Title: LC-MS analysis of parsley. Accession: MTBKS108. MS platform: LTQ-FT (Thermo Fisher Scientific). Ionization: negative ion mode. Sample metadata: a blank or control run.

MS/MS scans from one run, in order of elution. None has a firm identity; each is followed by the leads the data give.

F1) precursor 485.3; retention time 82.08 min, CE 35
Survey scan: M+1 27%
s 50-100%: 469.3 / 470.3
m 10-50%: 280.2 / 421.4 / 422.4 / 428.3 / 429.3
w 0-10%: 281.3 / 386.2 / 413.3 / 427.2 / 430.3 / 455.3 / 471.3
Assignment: Tentative composition C29H42O4P-. This spectrum alone may not be enough to confirm it.

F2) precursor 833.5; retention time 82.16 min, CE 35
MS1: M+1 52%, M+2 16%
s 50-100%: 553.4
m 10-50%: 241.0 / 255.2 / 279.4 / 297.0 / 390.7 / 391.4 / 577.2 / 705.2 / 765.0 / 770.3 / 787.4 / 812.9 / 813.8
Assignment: Tentative composition C43H78O13P-. This spectrum alone may not be enough to confirm it.

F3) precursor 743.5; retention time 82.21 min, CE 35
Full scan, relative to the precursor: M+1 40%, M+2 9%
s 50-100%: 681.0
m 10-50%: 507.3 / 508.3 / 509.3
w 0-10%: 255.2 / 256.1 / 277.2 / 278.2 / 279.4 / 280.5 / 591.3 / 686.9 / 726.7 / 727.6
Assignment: Tentative composition C40H72O10P-. This scan alone may not settle the call.

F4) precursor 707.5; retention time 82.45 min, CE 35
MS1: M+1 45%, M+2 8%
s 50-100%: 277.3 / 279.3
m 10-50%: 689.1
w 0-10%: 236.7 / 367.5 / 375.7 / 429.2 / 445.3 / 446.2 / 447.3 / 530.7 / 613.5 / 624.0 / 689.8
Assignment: Tentative composition C40H68O8P-. This scan alone may not settle the call.

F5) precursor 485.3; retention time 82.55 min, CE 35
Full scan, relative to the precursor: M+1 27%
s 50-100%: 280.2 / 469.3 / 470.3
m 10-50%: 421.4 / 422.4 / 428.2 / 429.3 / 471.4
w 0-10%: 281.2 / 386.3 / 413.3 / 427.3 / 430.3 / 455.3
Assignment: Tentative composition C29H42O4P-. This spectrum alone may not be enough to confirm it.

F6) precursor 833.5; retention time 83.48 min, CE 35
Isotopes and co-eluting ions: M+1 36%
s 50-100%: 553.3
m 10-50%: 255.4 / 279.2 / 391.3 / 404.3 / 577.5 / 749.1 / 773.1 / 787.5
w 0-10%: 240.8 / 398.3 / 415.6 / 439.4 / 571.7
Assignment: Tentative composition C43H78O13P-. This spectrum alone may not be enough to confirm it.

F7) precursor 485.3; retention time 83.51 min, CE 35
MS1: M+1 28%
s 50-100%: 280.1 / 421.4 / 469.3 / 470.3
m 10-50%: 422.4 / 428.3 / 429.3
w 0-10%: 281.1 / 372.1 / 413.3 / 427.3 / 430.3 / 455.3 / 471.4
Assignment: Tentative composition C29H42O4P-. This spectrum alone may not be enough to confirm it.

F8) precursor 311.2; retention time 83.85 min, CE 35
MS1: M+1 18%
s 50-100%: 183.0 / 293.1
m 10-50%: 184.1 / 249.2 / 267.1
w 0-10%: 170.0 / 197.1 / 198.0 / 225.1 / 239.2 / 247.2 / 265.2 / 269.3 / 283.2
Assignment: Tentative composition C17H27O3S-. This spectrum alone may not be enough to confirm it.

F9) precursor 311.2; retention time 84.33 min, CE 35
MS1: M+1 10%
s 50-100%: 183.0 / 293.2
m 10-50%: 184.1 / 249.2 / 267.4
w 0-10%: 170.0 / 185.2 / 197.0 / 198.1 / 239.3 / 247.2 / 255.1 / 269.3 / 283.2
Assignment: Tentative composition C17H27O3S-. This spectrum alone may not be enough to confirm it.

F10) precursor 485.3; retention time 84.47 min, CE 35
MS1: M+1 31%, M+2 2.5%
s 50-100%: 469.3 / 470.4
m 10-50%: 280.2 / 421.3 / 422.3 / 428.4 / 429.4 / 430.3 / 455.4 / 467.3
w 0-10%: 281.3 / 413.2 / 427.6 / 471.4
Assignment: Tentative composition C29H42O4P-. This spectrum alone may not be enough to confirm it.

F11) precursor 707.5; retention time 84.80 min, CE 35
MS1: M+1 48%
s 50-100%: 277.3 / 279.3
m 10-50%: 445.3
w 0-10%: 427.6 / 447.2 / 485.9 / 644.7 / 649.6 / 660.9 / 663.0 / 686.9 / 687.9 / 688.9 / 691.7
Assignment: Tentative composition C38H69NaO8P-. This ion alone may not settle the call.

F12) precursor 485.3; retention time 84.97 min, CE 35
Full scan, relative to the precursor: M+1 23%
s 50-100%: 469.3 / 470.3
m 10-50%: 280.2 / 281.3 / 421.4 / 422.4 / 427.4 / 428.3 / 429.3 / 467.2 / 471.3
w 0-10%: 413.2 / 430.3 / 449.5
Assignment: Tentative composition C29H42O4P-. This spectrum alone may not be enough to confirm it.

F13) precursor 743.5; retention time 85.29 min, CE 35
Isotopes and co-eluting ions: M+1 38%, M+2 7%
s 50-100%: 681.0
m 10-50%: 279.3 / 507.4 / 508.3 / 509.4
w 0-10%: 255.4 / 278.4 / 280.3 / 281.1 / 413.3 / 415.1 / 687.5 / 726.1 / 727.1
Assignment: Tentative composition C40H72O10P-. This scan alone may not settle the call.

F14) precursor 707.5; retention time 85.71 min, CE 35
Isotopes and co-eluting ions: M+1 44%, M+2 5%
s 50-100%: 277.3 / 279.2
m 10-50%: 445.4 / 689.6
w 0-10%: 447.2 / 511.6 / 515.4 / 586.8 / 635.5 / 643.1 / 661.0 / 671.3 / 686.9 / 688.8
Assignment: Tentative composition C40H68O8P-. This scan alone may not settle the call.

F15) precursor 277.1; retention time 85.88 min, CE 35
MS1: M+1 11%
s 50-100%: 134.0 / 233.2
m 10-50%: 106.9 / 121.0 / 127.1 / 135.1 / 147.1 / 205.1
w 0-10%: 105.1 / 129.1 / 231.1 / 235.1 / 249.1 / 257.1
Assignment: Tentative composition C16H21O4-. This scan alone may not settle the call.
